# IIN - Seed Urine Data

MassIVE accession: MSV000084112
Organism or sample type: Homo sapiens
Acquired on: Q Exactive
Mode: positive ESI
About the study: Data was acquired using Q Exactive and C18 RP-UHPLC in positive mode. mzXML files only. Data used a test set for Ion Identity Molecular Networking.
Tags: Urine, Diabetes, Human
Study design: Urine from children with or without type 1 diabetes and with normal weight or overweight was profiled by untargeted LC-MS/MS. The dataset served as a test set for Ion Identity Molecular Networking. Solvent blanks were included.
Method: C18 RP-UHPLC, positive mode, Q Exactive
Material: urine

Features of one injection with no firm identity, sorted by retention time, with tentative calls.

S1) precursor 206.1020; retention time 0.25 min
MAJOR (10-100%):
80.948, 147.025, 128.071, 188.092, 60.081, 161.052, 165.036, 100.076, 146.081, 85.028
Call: Composition C8H16NO5+; not identified further. A better scan would help confirm this.

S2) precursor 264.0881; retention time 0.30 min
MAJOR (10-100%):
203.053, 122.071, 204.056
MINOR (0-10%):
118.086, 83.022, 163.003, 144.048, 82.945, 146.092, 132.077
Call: By mass alone: 122.071 C6H8N3+, 118.086 C5H12NO2+.

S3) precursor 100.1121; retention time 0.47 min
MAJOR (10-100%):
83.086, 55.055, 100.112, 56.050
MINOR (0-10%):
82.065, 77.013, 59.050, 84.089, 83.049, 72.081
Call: Likely Cyclohexylamine, NC1CCCCC1 (C6H13N, [M+H]+).
Chance of each structure for C6H13N [M+H]+: Cyclohexylamine, NC1CCCCC1 (0.79) | something else (0.21)
Annotated peaks: 55.055 C4H7+ loss of C2H7N | 56.050 C3H6N+ loss of C3H8 | 83.086 C6H11+ loss of NH3 | 100.112 precursor

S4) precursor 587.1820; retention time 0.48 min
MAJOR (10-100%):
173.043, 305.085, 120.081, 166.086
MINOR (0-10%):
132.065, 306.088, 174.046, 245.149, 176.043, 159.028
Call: Tentative composition C22H28N8NaO10+.
Chance of each structure for C11H14N4O5 [2M+Na]+: 6-O-methylinosine, COc1ncnc2c1ncn2C1OC(CO)C(O)C1O (0.22) | 1-Methylinosine, Cn1cnc2c(ncn2C2OC(CO)C(O)C2O)c1=O (0.08) | something else (0.70)
Annotated peaks: 120.081 C8H10N+ | 132.065 C5H10NO3+ | 166.086 C9H12NO2+

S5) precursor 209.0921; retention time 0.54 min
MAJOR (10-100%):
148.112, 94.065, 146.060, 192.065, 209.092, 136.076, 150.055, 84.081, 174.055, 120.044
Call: [M+H]+ of C10H12N2O3: Kynurenine, Nc1ccccc1C(=O)CC(N)C(=O)O.
Chance of each structure for C10H12N2O3 [M+H]+: Kynurenine, Nc1ccccc1C(=O)CC(N)C(=O)O (0.92) | something else (0.08)
Annotated peaks: 84.081 C5H10N+ | 94.065 C6H8N+ | 120.044 C7H6NO+ loss of C3H7NO2 | 136.076 C8H10NO+ loss of C2H3NO2 | 146.060 C9H8NO+ loss of CH5NO2 | 150.055 C8H8NO2+ loss of C2H5NO | 174.055 C10H8NO2+ loss of H2O + NH3 | 192.065 C10H10NO3+ loss of NH3 | 209.092 precursor

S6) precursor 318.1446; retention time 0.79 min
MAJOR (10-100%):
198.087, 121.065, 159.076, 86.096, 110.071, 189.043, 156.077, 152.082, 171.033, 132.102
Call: C16H20N3O4+; most likely C16H19N3O4 as [M+H]+. No structure assigned.
Annotated peaks: 86.096 C5H12N+ | 110.071 C5H8N3+ | 121.065 C8H9O+ | 132.102 C6H14NO2+ | 152.082 C7H10N3O+ | 156.077 C6H10N3O2+ | 159.076 C6H11N2O3+ | 198.087 C8H12N3O3+

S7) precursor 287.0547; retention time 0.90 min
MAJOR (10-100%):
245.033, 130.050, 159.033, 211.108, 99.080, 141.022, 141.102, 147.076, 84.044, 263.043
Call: Tentative composition C15H11O6+. The call may need more than this one scan. Some main peaks are unassigned, so the spectrum may be mixed.

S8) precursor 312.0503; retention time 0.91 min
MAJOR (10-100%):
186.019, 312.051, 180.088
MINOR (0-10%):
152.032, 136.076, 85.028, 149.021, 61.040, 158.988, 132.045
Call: Tentative composition C11H15NNaO6S+. This ion alone may not settle the call.
Annotated peaks: 85.028 C4H5O2+ | 132.045 C8H6NO+ | 136.076 C8H10NO+ | 149.021 C6H6NaO3+ | 152.032 C5H7NNaO3+ | 158.988 C7H4NaOS+ | 312.051 precursor

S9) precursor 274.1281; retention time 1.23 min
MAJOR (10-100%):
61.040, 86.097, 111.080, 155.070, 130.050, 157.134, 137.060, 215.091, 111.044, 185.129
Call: Tentative composition C12H20NO6+.
Chance of each structure for C12H16O6 [M+NH4]+: CC(=O)OCC1C(OC(C)=O)CC2OC(=O)CC21 (0.10) | something else (0.90)
Annotated peaks: 86.097 C5H12N+ | 111.044 C6H7O2+ | 111.080 C7H11O+ | 130.050 C5H8NO3+ | 137.060 C8H9O2+ | 155.070 C8H11O3+ | 215.091 C10H15O5+ loss of C2H5NO

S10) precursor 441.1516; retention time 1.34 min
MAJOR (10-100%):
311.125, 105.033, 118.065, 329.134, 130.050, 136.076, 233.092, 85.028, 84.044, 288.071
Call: C19H25N2O10+; most likely C19H24N2O10 as [M+H]+. No structure assigned.
Annotated peaks: 84.044 C4H6NO+ | 85.028 C4H5O2+ | 105.033 C7H5O+ | 118.065 C8H8N+ | 130.050 C5H8NO3+ | 136.076 C8H10NO+ | 233.092 C12H13N2O3+ | 288.071 C11H14NO8+ | 311.125 C14H19N2O6+ | 329.134 C14H21N2O7+

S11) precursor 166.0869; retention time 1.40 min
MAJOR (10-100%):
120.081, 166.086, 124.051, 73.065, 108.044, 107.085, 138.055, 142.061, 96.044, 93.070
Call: C9H12NO2+; most likely C9H11NO2 as [M+H]+. No structure assigned.
Chance of each structure for C9H11NO2 [M+H]+: Phenylalanine, NC(Cc1ccccc1)C(=O)O (0.21) | something else (0.79)
Annotated peaks: 73.065 C4H9O+ loss of C5H3NO | 93.070 C7H9+ loss of C2H3NO2 | 96.044 C5H6NO+ loss of C4H6O | 107.085 C8H11+ loss of CHNO2 | 108.044 C6H6NO+ loss of C3H6O | 120.081 C8H10N+ loss of CH2O2 | 138.055 C7H8NO2+ loss of C2H4 | 166.086 precursor

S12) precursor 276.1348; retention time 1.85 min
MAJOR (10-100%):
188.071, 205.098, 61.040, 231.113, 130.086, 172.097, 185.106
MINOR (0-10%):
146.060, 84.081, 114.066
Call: [M+H]+ of C14H17N3O3; a weak lead is Alanyl-tryptophan, CC(N)C(=O)NC(Cc1c[nH]c2ccccc12)C(=O)O or something close to it. A better scan would help confirm this.
Chance of each structure for C14H17N3O3 [M+H]+: Alanyl-tryptophan, CC(N)C(=O)NC(Cc1c[nH]c2ccccc12)C(=O)O (0.52) | something else (0.48)
Annotated peaks: 84.081 C5H10N+ | 114.066 C4H8N3O+ | 130.086 C6H12NO2+ | 146.060 C9H8NO+ | 172.097 C8H14NO3+ | 188.071 C11H10NO2+ loss of C3H8N2O | 205.098 C11H13N2O2+ loss of C3H5NO | 231.113 C13H15N2O2+ loss of CH3NO

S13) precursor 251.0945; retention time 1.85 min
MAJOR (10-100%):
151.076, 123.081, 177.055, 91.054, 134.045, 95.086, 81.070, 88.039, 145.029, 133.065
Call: By mass alone: 123.081 C8H11O+, 95.086 C7H11+, 91.054 C7H7+, 81.070 C6H9+. Often a marker: 91.054 (benzyl or tropylium); isomers are possible.

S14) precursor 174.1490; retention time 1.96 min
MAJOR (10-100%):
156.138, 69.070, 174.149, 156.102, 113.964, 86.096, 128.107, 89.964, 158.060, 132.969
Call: C9H20NO2+; most likely C9H19NO2 as [M+H]+. No structure assigned.
Annotated peaks: 69.070 C5H9+ | 86.096 C5H12N+ loss of C4H8O2 | 128.107 C7H14NO+ loss of C2H6O | 156.138 C9H18NO+ loss of H2O | 174.149 precursor

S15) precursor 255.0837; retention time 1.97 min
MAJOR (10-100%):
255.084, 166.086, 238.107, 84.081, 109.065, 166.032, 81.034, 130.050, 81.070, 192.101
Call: By mass alone: 130.050 C5H8NO3+, 109.065 C7H9O+, 84.081 C5H10N+, 81.070 C6H9+, 81.034 C5H5O+. Often a marker: 84.081 (lysine or pipecolate immonium); isomers are possible.

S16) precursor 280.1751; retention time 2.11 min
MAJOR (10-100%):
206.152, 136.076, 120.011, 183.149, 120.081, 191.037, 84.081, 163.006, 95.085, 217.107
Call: Tentative composition C12H26NO6+. This ion alone may not settle the call.
Annotated peaks: 84.081 C5H10N+ | 95.085 C7H11+ | 120.081 C8H10N+ | 136.076 C8H10NO+ | 217.107 C10H17O5+ loss of C2H9NO

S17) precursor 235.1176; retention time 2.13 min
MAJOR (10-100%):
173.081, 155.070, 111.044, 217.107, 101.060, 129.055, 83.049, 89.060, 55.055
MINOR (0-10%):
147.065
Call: Tentatively 6-[2-(2-hydroxyethoxy)ethoxy]-6-oxohexanoic acid, O=C(O)CCCCC(=O)OCCOCCO (C10H18O6, [M+H]+).
Chance of each structure for C10H18O6 [M+H]+: 6-[2-(2-hydroxyethoxy)ethoxy]-6-oxohexanoic acid, O=C(O)CCCCC(=O)OCCOCCO (0.53) | bis(2-hydroxyethyl) hexanedioate, O=C(CCCCC(=O)OCCO)OCCO (0.18) | something else (0.29)
Annotated peaks: 55.055 C4H7+ | 83.049 C5H7O+ | 89.060 C4H9O2+ | 101.060 C5H9O2+ | 111.044 C6H7O2+ | 129.055 C6H9O3+ | 147.065 C6H11O4+ loss of C4H8O2 | 155.070 C8H11O3+ loss of C2H8O3 | 173.081 C8H13O4+ loss of C2H6O2 | 217.107 C10H17O5+ loss of H2O

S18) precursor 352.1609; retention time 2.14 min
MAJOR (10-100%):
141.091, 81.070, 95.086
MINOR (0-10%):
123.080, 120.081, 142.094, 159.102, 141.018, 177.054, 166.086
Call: By mass alone: 141.091 C8H13O2+, 123.080 C8H11O+, 120.081 C8H10N+, 95.086 C7H11+, 81.070 C6H9+. Tentative formulas, best first: C14H26NO9+ 0.29; C15H30NO4S2+ 0.14.

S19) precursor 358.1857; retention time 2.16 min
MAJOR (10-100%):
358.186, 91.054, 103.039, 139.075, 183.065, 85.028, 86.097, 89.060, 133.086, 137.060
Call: Tentative composition C17H28NO7+. This ion alone may not settle the call.
Annotated peaks: 85.028 C4H5O2+ | 86.097 C5H12N+ | 89.060 C4H9O2+ | 91.054 C7H7+ | 103.039 C4H7O3+ | 133.086 C6H13O3+ | 137.060 C8H9O2+ | 139.075 C8H11O2+ | 183.065 C9H11O4+ | 358.186 precursor

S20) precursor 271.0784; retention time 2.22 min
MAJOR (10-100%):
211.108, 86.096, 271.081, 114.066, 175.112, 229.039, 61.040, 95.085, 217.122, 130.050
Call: By mass alone: 130.050 C5H8NO3+, 114.066 C4H8N3O+.

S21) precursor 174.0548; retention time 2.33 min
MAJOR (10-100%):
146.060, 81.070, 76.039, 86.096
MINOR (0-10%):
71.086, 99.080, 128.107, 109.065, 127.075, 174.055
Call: Composition C10H8NO2+; not identified further. Possibly formed in the source.

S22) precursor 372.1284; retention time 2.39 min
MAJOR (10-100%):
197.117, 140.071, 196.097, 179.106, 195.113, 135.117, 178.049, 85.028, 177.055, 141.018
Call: Tentative composition C16H22NO9+.
Annotated peaks: 85.028 C4H5O2+ | 135.117 C10H15+ | 140.071 C7H10NO2+ | 141.018 C6H5O4+ | 177.055 C10H9O3+ | 178.049 C9H8NO3+ | 179.106 C11H15O2+ | 196.097 C10H14NO3+ | 197.117 C11H17O3+

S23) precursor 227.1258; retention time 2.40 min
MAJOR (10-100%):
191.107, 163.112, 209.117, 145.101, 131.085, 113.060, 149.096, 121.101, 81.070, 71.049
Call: By mass alone: 163.112 C11H15O+, 121.101 C9H13+, 113.060 C6H9O2+, 71.049 C4H7O+.

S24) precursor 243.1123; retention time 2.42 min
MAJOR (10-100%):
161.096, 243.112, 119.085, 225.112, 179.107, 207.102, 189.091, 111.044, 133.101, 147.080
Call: Tentative composition C14H15N2O2+.
Annotated peaks: 111.044 C6H7O2+ | 119.085 C9H11+ | 133.101 C10H13+ | 147.080 C10H11O+ loss of C4H4N2O | 161.096 C11H13O+ loss of C3H2N2O | 189.091 C12H13O2+ loss of C2H2N2 | 243.112 precursor

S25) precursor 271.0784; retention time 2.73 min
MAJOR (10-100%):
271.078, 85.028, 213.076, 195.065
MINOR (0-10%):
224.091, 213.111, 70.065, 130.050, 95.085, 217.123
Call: By mass alone: 130.050 C5H8NO3+, 85.028 C4H5O2+, 70.065 C4H8N+. Often a marker: 70.065 (proline immonium); isomers are possible.

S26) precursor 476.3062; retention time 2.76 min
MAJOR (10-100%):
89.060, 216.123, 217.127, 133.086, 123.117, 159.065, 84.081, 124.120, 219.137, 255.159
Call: Tentative composition C20H46NO11+.
Annotated peaks: 89.060 C4H9O2+ | 123.117 C9H15+ | 133.086 C6H13O3+ | 159.065 C7H11O4+ | 216.123 C10H18NO4+ | 219.137 C14H19O2+ | 255.159 C14H23O4+

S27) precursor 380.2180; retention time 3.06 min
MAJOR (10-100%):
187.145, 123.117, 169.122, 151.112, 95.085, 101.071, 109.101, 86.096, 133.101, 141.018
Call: Tentative formulas, best first: C19H30N3O5+ 0.54. The first would be C19H29N3O5 as [M+H]+. If C19H30N3O5+: fragment formulas: 187.145 C9H19N2O2+, 169.122 C10H17O2+, 151.112 C10H15O+, 141.018 C6H5O4+, 133.101 C10H13+, 123.117 C9H15+, 109.101 C8H13+, 101.071 C4H9N2O+, 95.085 C7H11+, 86.096 C5H12N+.

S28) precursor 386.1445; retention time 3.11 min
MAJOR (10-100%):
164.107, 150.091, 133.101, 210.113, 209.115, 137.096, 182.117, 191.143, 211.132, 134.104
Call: Losses from the precursor: C6H8O6 to 210.113. By mass alone: 164.107 C10H14NO+, 150.091 C9H12NO+, 137.096 C9H13O+, 133.101 C10H13+.

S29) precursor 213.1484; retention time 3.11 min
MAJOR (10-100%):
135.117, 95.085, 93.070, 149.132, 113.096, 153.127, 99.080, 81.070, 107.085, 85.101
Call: Losses from the precursor: C2H4O2 to 153.127, CH2O2 + H2O to 149.132. By mass alone: 153.127 C10H17O+, 149.132 C11H17+, 135.117 C10H15+, 113.096 C7H13O+, 107.085 C8H11+, 99.080 C6H11O+, 95.085 C7H11+, 93.070 C7H9+, 85.101 C6H13+, 81.070 C6H9+.

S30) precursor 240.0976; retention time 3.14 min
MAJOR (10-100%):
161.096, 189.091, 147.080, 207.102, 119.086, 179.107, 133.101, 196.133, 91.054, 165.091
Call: Tentative composition C10H14N3O4+. The call may need more than this one scan.
